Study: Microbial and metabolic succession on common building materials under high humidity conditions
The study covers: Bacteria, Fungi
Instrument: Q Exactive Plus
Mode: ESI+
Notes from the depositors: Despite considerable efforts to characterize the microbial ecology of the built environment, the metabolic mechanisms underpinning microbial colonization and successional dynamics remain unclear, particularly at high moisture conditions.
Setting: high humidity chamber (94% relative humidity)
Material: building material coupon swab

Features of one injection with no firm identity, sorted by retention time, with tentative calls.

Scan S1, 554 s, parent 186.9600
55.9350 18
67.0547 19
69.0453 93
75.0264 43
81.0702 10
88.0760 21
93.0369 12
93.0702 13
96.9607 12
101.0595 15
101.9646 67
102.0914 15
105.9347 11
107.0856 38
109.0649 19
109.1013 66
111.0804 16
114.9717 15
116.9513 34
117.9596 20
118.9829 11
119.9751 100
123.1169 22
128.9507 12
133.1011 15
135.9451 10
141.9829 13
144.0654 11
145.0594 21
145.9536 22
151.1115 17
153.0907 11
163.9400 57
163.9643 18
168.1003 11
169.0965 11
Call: Unassigned.

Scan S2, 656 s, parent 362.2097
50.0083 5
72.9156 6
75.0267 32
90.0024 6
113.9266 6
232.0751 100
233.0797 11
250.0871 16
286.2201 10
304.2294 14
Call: [M+H]+ of C24H27NO2; best candidate, uncertain: Octocrylene, CCCCC(CC)COC(=O)C(C#N)=C(c1ccccc1)c1ccccc1. Likely class: Benzene and substituted derivatives.
Structure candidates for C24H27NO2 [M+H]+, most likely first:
Octocrylene, CCCCC(CC)COC(=O)C(C#N)=C(c1ccccc1)c1ccccc1: 0.68
octan-2-yl 2-cyano-3,3-diphenylprop-2-enoate, CCCCCCC(C)OC(=O)C(C#N)=C(c1ccccc1)c1ccccc1: 0.05
octyl 2-cyano-3,3-diphenylprop-2-enoate, CCCCCCCCOC(=O)C(C#N)=C(c1ccccc1)c1ccccc1: 0.03
2-ethylhexyl 2-isocyano-3,3-diphenylprop-2-enoate, [C-]#[N+]C(C(=O)OCC(CC)CCCC)=C(c1ccccc1)c1ccccc1: 0.03
something else: 0.21

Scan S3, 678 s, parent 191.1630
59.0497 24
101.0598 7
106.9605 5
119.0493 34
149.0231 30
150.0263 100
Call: Tentative composition C10H23O3+. Some main peaks are unassigned, so the spectrum may be mixed.

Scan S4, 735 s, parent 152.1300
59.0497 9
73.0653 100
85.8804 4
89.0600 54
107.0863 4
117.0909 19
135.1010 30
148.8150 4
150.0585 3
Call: Unknown.

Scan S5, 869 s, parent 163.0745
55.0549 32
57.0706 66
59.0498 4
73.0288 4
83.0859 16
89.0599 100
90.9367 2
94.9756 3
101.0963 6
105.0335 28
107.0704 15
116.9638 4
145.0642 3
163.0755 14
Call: Composition C10H11O2+; not identified further.

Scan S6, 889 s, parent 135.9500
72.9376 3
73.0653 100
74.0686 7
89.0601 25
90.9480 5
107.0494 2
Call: No confident match or formula.
